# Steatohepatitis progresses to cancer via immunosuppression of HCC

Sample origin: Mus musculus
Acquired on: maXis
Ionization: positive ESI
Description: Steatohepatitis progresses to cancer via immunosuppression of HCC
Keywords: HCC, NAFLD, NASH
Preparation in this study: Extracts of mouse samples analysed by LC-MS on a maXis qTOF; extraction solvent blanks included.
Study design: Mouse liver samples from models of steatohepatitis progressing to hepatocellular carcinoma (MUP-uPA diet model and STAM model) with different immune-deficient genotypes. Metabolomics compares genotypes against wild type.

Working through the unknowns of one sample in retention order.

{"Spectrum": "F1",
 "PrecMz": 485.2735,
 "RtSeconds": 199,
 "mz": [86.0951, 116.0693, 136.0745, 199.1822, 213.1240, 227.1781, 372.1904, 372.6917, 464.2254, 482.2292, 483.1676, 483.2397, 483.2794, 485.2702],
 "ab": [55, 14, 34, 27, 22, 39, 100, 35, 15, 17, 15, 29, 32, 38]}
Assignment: Ion C24H38N4NaO5+, likely [M+Na]+ of C24H38N4O5; structure open. This ion alone may not settle the call. Estimated probability 0.72.
Peak formulas, by exact mass: 136.0745 = C6H8N4+• | 213.1240 = C10H17N2O3+ | 485.2702 = C24H38N4NaO5+ (precursor)

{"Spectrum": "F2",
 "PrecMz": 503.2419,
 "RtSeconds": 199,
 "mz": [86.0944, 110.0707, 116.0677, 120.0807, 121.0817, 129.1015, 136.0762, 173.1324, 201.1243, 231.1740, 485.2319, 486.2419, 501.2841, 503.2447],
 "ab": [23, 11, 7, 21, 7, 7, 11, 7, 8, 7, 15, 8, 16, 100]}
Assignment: Losses from the precursor: H2O to 485.2319. Fragments with one fitting formula: 173.1324 C13H17+, 136.0762 C8H10NO+, 120.0807 C8H10N+, 110.0707 C5H8N3+.

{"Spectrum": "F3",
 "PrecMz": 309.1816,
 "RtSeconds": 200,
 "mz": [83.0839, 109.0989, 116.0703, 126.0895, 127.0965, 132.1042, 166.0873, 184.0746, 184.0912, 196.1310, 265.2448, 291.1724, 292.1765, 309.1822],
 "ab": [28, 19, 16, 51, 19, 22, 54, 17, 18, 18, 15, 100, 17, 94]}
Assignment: Tentative composition C16H25N2O4+.

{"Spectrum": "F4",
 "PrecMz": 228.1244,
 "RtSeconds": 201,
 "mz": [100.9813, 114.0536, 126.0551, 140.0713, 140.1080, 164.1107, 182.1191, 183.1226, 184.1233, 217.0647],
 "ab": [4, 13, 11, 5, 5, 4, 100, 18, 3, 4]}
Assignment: The ion is C11H18NO4+. A better scan would help confirm this.

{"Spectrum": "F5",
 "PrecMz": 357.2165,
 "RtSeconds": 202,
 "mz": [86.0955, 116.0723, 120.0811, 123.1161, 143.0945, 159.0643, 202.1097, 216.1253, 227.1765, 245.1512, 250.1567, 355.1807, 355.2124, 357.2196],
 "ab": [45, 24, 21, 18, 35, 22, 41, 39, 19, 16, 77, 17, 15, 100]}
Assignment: Fragments with one fitting formula: 120.0811 C8H10N+.

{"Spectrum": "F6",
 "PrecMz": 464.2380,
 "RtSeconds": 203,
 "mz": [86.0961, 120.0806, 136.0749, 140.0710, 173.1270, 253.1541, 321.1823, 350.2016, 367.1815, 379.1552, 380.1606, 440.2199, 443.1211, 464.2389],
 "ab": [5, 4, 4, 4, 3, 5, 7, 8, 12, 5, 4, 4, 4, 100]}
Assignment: The ion is C21H35N3NaO7+. This ion alone may not settle the call. Estimated probability 0.94.
Peak formulas, by exact mass: 86.0961 = C5H12N+ | 120.0806 = C8H10N+ | 136.0749 = C8H10NO+ | 140.0710 = C7H10NO2+ | 253.1541 = C13H21N2O3+ | 464.2389 = C21H35N3NaO7+ (precursor)

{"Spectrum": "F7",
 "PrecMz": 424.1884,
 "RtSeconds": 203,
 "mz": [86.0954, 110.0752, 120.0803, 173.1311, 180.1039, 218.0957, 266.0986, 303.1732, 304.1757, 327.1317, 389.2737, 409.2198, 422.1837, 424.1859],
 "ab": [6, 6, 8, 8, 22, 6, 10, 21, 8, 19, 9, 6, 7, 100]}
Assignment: Fragments with one fitting formula: 120.0803 C8H10N+.

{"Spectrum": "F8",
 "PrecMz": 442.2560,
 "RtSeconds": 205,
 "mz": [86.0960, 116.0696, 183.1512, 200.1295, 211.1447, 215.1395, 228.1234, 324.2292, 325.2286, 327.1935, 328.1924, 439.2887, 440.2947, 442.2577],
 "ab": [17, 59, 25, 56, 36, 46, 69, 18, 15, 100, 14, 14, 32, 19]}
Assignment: Tentatively COC(=O)CCC(=O)NC(CC(C)C)C(=O)NC(C(=O)N1CCCC1C(=O)O)C(C)C or a related isomer (C21H35N3O7, [M+H]+). Estimated probability 0.52.
Peak formulas, by exact mass: 86.0960 = C5H12N+ | 211.1447 = C11H19N2O2+ | 215.1395 = C10H19N2O3+ | 228.1234 = C11H18NO4+ | 324.2292 = C17H30N3O3+ loss of C4H6O4 | 327.1935 = C16H27N2O5+ loss of C5H9NO2 | 328.1924 = C20H26NO3+ loss of CH10N2O4 | 442.2577 = C21H36N3O7+ (precursor)
Possible structures for C21H35N3O7 [M+H]+ (probability): COC(=O)CCC(=O)NC(CC(C)C)C(=O)NC(C(=O)N1CCCC1C(=O)O)C(C)C: 0.11 | CC(C)CC(NC(=O)CCCC(=O)O)C(=O)NC(C(=O)N1CCCC1C(=O)O)C(C)C (in silico): 0.03 | not listed: 0.86

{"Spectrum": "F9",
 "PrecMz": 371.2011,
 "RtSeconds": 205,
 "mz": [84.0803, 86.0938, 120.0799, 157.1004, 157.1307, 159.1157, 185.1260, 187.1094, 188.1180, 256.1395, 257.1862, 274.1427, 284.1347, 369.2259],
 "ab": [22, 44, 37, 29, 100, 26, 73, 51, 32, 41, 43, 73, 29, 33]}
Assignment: Fragments with one fitting formula: 84.0803 C5H10N+.

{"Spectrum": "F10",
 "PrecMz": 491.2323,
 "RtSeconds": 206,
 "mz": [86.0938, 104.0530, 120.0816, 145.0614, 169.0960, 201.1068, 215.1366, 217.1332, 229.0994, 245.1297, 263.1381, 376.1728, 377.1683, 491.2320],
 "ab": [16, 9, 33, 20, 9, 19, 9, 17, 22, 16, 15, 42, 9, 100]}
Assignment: Ion C24H35N4O5S+, likely [M+H]+ of C24H34N4O5S; structure open. Likely class: Polypeptides. Estimated probability 0.89.
Peak formulas, by exact mass: 104.0530 = C4H10NS+ | 120.0816 = C8H10N+ | 145.0614 = C5H9N2O3+ | 201.1068 = C9H17N2OS+ | 217.1332 = C13H17N2O+ | 245.1297 = C14H17N2O2+ | 263.1381 = C14H19N2O3+ | 377.1683 = C23H25N2OS+ loss of CH10N2O4 | 491.2320 = C24H35N4O5S+ (precursor)
Possible structures for C24H34N4O5S [M+H]+ (probability): CSCCC(N)C(=O)N1CCCC1C(=O)NC(Cc1ccccc1)C(=O)N1CCCC1C(=O)O (in silico): 0.22 | not listed: 0.78

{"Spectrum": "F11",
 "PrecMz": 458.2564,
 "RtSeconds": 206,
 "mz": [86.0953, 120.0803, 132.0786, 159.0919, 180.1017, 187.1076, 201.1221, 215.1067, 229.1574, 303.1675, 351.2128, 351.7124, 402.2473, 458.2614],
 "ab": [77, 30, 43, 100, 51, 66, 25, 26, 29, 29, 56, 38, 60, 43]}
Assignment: Fragments with one fitting formula: 159.0919 C10H11N2+, 120.0803 C8H10N+.

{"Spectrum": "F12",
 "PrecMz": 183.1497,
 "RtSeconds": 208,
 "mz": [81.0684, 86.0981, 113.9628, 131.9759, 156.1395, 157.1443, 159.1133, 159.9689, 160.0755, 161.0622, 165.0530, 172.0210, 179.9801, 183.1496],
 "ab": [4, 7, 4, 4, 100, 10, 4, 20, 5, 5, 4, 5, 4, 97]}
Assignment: Ion C10H19N2O+, likely [M+H]+ of C10H18N2O; structure open. A better scan would help confirm this. Estimated probability 0.86.
Peak formulas, by exact mass: 156.1395 = C9H18NO+ loss of HCN | 183.1496 = C10H19N2O+ (precursor)

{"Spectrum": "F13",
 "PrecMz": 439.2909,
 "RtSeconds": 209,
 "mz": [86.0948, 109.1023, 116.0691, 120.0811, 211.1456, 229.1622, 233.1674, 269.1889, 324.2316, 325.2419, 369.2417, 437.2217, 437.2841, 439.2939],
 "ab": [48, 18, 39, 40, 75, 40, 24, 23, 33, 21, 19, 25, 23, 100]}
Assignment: Tentative composition C22H39N4O5+. A better scan would help confirm this.

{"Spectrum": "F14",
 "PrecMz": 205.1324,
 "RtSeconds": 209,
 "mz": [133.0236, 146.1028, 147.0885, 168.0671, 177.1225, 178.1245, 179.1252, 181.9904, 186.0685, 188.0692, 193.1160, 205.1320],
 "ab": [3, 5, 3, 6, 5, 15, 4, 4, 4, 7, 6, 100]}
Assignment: Tentative composition C10H18N2NaO+. A better scan would help confirm this.

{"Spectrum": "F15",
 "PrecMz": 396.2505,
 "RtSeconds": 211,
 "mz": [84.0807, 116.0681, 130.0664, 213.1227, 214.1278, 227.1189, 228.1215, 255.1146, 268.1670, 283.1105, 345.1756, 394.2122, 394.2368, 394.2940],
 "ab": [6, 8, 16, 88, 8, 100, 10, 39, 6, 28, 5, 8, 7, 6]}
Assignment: The ion is C20H34N3O5+. A better scan would help confirm this. Some main peaks are unassigned, so the spectrum may be mixed.

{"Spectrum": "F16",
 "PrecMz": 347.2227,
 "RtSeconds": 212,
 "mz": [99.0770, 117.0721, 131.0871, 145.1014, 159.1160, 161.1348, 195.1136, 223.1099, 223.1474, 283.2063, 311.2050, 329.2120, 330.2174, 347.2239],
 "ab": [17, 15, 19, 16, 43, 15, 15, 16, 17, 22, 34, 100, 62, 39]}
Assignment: Losses from the precursor: H2O to 329.2120, CH2O2 + H2O to 283.2063. Fragments with one fitting formula: 145.1014 C11H13+.

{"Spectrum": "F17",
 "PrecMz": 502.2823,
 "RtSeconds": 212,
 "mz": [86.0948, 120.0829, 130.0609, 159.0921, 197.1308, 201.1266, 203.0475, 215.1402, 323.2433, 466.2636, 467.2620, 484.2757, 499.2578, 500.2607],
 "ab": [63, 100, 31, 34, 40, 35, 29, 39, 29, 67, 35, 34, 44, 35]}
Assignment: Tentative composition C25H44NO7S+. A better scan would help confirm this.

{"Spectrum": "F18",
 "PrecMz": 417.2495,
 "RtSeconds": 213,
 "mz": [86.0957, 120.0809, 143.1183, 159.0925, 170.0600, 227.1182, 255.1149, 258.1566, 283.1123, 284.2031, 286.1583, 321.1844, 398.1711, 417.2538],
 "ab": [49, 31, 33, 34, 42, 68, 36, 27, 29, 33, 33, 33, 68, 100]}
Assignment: Fragments with one fitting formula: 143.1183 C7H15N2O+, 120.0809 C8H10N+, 86.0957 C5H12N+.

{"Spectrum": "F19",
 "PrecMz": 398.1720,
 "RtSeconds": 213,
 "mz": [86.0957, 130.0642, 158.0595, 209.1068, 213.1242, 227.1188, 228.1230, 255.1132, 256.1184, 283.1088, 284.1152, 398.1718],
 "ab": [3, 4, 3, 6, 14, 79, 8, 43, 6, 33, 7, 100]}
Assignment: Ion C21H24N3O5+, likely [M+H]+ of C21H23N3O5; structure open. Estimated probability 0.84.
Peak formulas, by exact mass: 209.1068 = C14H13N2+ loss of C7H11NO5 | 213.1242 = C10H17N2O3+ loss of C11H7NO2 | 227.1188 = C14H15N2O+ loss of C7H9NO4 | 255.1132 = C15H15N2O2+ loss of C6H9NO3 | 283.1088 = C16H15N2O3+ loss of C5H9NO2 | 398.1718 = C21H24N3O5+ (precursor)
Possible structures for C21H23N3O5 [M+H]+ (probability): O=C(Cc1c[nH]c2ccccc12)C(=O)N1CCCC1C(=O)N1CCCC1C(=O)O (in silico): 0.21 | not listed: 0.79

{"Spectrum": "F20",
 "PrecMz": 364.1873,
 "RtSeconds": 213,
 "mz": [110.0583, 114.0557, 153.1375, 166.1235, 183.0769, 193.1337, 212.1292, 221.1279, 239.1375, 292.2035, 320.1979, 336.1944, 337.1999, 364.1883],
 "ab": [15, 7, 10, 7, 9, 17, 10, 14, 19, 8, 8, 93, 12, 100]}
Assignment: The ion is C18H26N3O5+. A better scan would help confirm this.

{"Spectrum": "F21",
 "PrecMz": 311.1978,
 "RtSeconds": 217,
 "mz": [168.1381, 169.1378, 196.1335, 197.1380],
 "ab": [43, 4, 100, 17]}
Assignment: Ion C16H27N2O4+, likely [M+H]+ of C16H26N2O4; structure open. Estimated probability 0.81.
Peak formulas, by exact mass: 168.1381 = C10H18NO+ loss of C6H9NO3 | 196.1335 = C11H18NO2+ loss of C5H9NO2
Possible structures for C16H26N2O4 [M+H]+ (probability): CC(C)(C)CC(=O)N1CCCC1C(=O)N1CCC(C(=O)O)C1: 0.13 | CCCCCC(=O)N1CCCC1C(=O)N1CCCC1C(=O)O (in silico): 0.06 | not listed: 0.81

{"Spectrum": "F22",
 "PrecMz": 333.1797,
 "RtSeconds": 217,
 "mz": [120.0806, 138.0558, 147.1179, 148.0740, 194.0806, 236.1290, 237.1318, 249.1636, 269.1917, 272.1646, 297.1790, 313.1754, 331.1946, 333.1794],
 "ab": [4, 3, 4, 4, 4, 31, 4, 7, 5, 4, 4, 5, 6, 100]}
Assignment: Tentative composition C16H26N2NaO4+. Estimated probability 0.83.
Peak formulas, by exact mass: 120.0806 = C8H10N+ | 138.0558 = C7H8NO2+ loss of C9H18NNaO2 | 147.1179 = C11H15+ loss of C5H11N2NaO4 | 148.0740 = C7H11NNaO+ loss of C9H15NO3 | 194.0806 = C10H12NO3+ loss of C6H14NNaO | 236.1290 = C13H18NO3+ loss of C3H8NNaO | 333.1794 = C16H26N2NaO4+ (precursor)

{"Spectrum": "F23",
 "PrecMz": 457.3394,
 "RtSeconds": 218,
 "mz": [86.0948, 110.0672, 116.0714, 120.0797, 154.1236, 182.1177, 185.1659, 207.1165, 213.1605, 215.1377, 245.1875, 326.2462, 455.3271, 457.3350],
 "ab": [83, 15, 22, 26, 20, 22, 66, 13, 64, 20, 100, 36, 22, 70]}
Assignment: Fragments with one fitting formula: 154.1236 C9H16NO+, 116.0714 C5H10NO2+.

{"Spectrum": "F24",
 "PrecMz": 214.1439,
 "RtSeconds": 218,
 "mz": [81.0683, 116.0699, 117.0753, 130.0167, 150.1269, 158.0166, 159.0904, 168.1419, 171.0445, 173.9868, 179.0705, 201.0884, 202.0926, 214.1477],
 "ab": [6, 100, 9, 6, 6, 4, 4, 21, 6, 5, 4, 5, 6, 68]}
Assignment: Fragments with one fitting formula: 116.0699 C5H10NO2+. Tentative formulas, best first: C11H20NO3+ 0.24.

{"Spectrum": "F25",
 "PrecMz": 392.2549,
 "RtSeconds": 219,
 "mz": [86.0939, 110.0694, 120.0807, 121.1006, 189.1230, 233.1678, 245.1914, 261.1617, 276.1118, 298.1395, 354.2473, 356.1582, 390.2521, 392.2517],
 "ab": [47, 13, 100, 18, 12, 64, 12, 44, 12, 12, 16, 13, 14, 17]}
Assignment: Ion C21H34N3O4+, likely [M+H]+ of C21H33N3O4; structure open.

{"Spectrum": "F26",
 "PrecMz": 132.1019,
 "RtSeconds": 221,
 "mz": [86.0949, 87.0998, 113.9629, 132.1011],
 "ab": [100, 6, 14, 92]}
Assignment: The ion is C6H14NO2+.

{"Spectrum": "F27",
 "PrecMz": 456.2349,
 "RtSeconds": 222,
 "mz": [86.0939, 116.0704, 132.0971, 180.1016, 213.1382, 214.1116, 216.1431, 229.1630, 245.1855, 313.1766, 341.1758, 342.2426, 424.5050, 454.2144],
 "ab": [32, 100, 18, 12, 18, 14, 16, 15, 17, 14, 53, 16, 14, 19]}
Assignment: Fragments with one fitting formula: 116.0704 C5H10NO2+.

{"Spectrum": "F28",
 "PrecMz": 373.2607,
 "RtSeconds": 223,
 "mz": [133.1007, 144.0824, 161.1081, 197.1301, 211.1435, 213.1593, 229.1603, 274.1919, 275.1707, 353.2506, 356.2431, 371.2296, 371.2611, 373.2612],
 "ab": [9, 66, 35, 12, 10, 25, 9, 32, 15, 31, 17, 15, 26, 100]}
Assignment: The ion is C21H33N4O2+. A better scan would help confirm this.

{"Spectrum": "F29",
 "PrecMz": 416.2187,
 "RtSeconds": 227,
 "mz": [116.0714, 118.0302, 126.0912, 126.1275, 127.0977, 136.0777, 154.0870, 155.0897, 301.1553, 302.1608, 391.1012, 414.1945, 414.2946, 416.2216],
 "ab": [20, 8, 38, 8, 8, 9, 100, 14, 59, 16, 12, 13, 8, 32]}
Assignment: Ion C22H30N3O5+, likely [M+H]+ of C22H29N3O5; structure open. Estimated probability 0.80.
Peak formulas, by exact mass: 116.0714 = C5H10NO2+ | 126.0912 = C7H12NO+ | 126.1275 = C8H16N+ | 154.0870 = C8H12NO2+ | 301.1553 = C17H21N2O3+ loss of C5H9NO2 | 416.2216 = C22H30N3O5+ (precursor)
